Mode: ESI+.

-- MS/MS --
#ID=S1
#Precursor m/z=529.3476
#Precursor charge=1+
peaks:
67.0546   14 = C5H7+
69.0703   11 = C5H9+
71.0859   14 = C5H11+
81.0701   23 = C6H9+
89.0596   17
93.0701   14 = C7H9+
95.0856   23 = C7H11+
107.0854   14 = C8H11+
109.1015   14 = C8H13+
529.3517   100 = C30H50NaO6+ (precursor)
Result: Tentative composition C30H50NaO6+. Another ion of the same compound would help confirm this. Confidence 0.66. Elutes at 5.4 min.

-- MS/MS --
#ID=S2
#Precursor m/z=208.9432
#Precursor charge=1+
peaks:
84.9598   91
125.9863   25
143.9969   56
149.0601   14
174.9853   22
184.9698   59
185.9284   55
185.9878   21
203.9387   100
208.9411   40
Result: Reads as inorganic or metal-containing ion. Confidence 0.80. Elutes at 8.3 min.

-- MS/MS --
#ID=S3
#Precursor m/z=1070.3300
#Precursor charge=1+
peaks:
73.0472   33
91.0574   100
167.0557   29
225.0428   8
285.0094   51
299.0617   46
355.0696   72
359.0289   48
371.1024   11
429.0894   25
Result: Reads as siloxane background ion. Confidence 0.95. Elutes at 6.6 min.

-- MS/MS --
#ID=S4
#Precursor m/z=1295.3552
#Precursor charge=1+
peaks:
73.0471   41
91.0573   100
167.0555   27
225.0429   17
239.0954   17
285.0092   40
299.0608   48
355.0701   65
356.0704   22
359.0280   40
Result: Reads as siloxane background ion. Confidence 0.95. Elutes at 5.7 min.

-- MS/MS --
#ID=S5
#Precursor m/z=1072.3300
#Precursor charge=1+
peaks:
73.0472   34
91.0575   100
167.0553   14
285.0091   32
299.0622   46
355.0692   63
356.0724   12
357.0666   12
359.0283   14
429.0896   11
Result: Reads as siloxane background ion. Confidence 0.95. Elutes at 7.0 min.

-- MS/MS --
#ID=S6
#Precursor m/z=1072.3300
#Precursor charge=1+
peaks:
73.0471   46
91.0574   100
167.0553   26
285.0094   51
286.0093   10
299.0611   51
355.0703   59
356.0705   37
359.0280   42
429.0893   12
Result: Reads as siloxane background ion. Confidence 0.95. Elutes at 6.6 min.

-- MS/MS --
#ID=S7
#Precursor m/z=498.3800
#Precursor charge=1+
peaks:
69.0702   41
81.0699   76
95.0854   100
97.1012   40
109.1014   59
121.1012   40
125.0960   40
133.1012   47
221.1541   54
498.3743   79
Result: Fragments with one fitting formula: 109.1014 C8H13+, 97.1012 C7H13+, 95.0854 C7H11+, 81.0699 C6H9+, 69.0702 C5H9+. Candidate ion formulas, none certain: C28H52NO6+ (95% of fragment height). Elutes at 5.5 min.

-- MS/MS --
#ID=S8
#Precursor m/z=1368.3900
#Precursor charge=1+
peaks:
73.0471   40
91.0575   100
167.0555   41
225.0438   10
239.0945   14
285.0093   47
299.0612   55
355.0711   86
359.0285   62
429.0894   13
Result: Reads as siloxane background ion. Confidence 0.95. Elutes at 6.7 min.

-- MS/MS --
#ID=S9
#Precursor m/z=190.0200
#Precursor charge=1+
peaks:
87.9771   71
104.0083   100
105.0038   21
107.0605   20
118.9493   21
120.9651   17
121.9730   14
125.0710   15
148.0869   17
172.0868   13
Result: Unassigned. Elutes at 7.5 min.

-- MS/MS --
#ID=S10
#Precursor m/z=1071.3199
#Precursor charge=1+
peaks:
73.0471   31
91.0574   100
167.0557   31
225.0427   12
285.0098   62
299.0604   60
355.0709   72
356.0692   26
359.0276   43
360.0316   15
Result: Reads as siloxane background ion. Confidence 0.95. Elutes at 6.8 min.

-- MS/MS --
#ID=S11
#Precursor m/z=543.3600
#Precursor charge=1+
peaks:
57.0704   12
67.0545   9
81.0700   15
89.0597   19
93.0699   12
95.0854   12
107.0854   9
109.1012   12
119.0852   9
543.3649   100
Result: Fragments with one fitting formula: 119.0852 C9H11+, 109.1012 C8H13+, 107.0854 C8H11+, 95.0854 C7H11+, 93.0699 C7H9+, 89.0597 C4H9O2+, 81.0700 C6H9+, 67.0545 C5H7+, 57.0704 C4H9+. Often a marker: 89.0597 (polyethylene glycol unit); isomers are possible. Elutes at 5.6 min.

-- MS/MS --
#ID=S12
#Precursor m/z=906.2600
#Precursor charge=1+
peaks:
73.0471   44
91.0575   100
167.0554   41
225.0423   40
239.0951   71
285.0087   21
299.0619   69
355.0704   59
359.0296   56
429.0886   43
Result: Reads as siloxane background ion. Confidence 0.95. Elutes at 5.8 min.

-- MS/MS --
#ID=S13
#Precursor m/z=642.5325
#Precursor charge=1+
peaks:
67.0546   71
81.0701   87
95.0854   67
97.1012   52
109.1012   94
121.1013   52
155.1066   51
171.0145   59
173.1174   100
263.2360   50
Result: Fragments with one fitting formula: 109.1012 C8H13+, 97.1012 C7H13+, 95.0854 C7H11+, 81.0701 C6H9+, 67.0546 C5H7+. Candidate ion formulas, none certain: C37H72NO7+ (95% of fragment height). Elutes at 5.8 min.

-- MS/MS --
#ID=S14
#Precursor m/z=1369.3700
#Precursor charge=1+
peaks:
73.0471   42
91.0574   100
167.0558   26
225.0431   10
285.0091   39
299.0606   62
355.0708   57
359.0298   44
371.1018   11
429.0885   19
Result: Reads as siloxane background ion. Confidence 0.95. Elutes at 6.0 min.

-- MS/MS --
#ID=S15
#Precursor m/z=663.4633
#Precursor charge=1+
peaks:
67.0546   61 = C5H7+
81.0702   99 = C6H9+
95.0853   100 = C7H11+
107.0856   72 = C8H11+
136.0620   79
235.1311   61
249.1459   66
277.2151   55
335.2195   66
645.4628   56
Result: Tentative composition C33H68NaO11+. Another ion of the same compound would help confirm this. Confidence 0.68. Elutes at 5.4 min.

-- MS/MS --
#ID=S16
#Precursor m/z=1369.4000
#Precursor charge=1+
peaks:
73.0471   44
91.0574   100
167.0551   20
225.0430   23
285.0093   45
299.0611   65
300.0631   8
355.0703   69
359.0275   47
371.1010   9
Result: Reads as siloxane background ion. Confidence 0.95. Elutes at 6.9 min.

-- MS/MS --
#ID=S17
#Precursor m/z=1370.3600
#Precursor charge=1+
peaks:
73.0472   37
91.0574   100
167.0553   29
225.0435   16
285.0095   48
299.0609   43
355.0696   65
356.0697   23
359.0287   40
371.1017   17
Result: Reads as siloxane background ion. Confidence 0.95. Elutes at 6.2 min.

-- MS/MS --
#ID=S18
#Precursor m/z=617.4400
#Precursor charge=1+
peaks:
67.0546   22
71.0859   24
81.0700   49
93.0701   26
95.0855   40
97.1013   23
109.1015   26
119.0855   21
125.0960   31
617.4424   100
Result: Candidate ion formulas, none certain: C37H61O7+ (96% of fragment height). If right, neutral C37H60O7, [M+H]+. Assuming C37H61O7+: peaks explained: 125.0960 C8H13O+, 119.0855 C9H11+, 109.1015 C8H13+, 97.1013 C7H13+, 95.0855 C7H11+, 93.0701 C7H9+, 81.0700 C6H9+, 71.0859 C5H11+, 67.0546 C5H7+. Elutes at 5.6 min.

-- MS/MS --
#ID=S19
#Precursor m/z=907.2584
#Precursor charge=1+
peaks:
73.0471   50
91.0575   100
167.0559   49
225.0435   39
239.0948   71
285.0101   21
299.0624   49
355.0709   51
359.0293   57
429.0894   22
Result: Reads as siloxane background ion. Confidence 0.95. Elutes at 7.5 min.

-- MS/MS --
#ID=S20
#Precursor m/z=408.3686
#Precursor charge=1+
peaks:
57.0704   57 = C4H9+
71.0858   23 = C5H11+
85.1013   20 = C6H13+
89.0598   100
133.0858   44
151.0965   8 = C6H15O4+
156.1384   35 = C9H18NO+
177.1121   10
195.1226   50 = C8H19O5+
391.3412   23 = C22H47O5+
Result: Tentative composition C22H50NO5+. Another ion of the same compound would help confirm this. Confidence 0.59. Elutes at 5.7 min.

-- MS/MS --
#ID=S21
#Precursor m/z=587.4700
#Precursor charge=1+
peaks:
67.0547   37 = C5H7+
69.0703   36 = C5H9+
71.0858   42 = C5H11+
81.0700   84 = C6H9+
93.0698   54 = C7H9+
95.0855   100 = C7H11+
107.0857   59 = C8H11+
109.1012   42 = C8H13+
121.1010   50
133.1011   39
Result: Tentative composition C37H63O5+. Another ion of the same compound would help confirm this. Confidence 0.77. Elutes at 5.7 min.

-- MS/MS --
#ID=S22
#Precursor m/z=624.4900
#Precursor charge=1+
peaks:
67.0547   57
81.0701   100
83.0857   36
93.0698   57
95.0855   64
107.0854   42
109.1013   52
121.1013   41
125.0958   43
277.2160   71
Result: Fragments with one fitting formula: 109.1013 C8H13+, 107.0854 C8H11+, 95.0855 C7H11+, 93.0698 C7H9+, 83.0857 C6H11+, 81.0701 C6H9+, 67.0547 C5H7+. Elutes at 5.7 min.

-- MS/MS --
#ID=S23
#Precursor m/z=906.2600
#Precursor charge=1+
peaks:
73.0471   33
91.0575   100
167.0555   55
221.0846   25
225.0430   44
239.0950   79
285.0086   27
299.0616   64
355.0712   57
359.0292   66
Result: Reads as siloxane background ion. Confidence 0.95. Elutes at 7.5 min.

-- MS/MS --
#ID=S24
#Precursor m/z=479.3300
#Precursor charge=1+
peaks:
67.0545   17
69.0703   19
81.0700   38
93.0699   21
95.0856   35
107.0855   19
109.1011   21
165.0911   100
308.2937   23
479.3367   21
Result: Fragments with one fitting formula: 109.1011 C8H13+, 107.0855 C8H11+, 95.0856 C7H11+, 93.0699 C7H9+, 81.0700 C6H9+, 69.0703 C5H9+, 67.0545 C5H7+. Candidate ion formulas, none certain: C27H47N2O3S+ (96% of fragment height). Elutes at 5.4 min.

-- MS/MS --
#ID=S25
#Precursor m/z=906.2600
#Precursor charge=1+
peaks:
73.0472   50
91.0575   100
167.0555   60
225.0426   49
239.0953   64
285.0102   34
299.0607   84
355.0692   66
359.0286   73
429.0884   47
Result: Reads as siloxane background ion. Confidence 0.95. Elutes at 7.0 min.

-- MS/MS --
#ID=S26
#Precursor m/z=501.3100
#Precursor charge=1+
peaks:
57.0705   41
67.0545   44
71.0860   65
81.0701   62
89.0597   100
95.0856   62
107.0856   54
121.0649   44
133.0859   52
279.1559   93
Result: Fragments with one fitting formula: 107.0856 C8H11+, 95.0856 C7H11+, 89.0597 C4H9O2+, 81.0701 C6H9+, 71.0860 C5H11+, 67.0545 C5H7+, 57.0705 C4H9+. Often a marker: 89.0597 (polyethylene glycol unit); isomers are possible. Elutes at 5.4 min.

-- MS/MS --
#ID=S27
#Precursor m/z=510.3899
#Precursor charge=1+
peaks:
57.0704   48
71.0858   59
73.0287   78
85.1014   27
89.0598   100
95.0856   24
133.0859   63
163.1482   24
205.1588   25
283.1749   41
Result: Fragments with one fitting formula: 163.1482 C12H19+, 95.0856 C7H11+, 89.0598 C4H9O2+, 85.1014 C6H13+, 73.0287 C3H5O2+, 71.0858 C5H11+, 57.0704 C4H9+. Often a marker: 89.0598 (polyethylene glycol unit); isomers are possible. Candidate ion formulas, none certain: C26H57NO6P+ (94% of fragment height). Elutes at 5.6 min.

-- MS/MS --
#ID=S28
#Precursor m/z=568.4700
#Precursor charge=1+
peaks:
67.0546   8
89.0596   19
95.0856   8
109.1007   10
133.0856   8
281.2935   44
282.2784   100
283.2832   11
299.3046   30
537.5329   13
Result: Fragments with one fitting formula: 109.1007 C8H13+, 95.0856 C7H11+, 89.0596 C4H9O2+, 67.0546 C5H7+. Often a marker: 89.0596 (polyethylene glycol unit); isomers are possible. Elutes at 5.9 min.

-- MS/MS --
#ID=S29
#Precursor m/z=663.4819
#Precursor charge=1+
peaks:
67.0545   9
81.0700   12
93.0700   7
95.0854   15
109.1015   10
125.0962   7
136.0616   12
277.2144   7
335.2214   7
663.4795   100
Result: Fragments with one fitting formula: 109.1015 C8H13+, 95.0854 C7H11+, 93.0700 C7H9+, 81.0700 C6H9+, 67.0545 C5H7+. Elutes at 5.4 min.

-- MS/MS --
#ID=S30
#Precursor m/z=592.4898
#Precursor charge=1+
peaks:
81.0700   30 = C6H9+
93.0699   10 = C7H9+
95.0856   21 = C7H11+
97.1012   11 = C7H13+
107.0855   10 = C8H11+
121.1009   18
279.2313   11 = C18H31O2+
309.3267   33
310.3096   100 = C20H40NO+
327.3392   21
Result: Tentative composition C36H66NO5+. Confidence 0.51. Elutes at 5.9 min.

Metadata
Species: Mus musculus
Instrument: Q Exactive
Preparation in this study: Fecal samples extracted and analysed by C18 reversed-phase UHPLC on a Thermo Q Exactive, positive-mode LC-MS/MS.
Strain: C57BL/6N
Treatment: sleep disruption
Latitude and longitude as deposited: 42.06 N, 87.67 W
Time: before sleep disruption
Method: C18 RP UHPLC, Q Exactive, positive mode
Material: feces
Medium: regular chow diet
Title: ONR MouseStudy
Tags: Sleep Disruption
Accession: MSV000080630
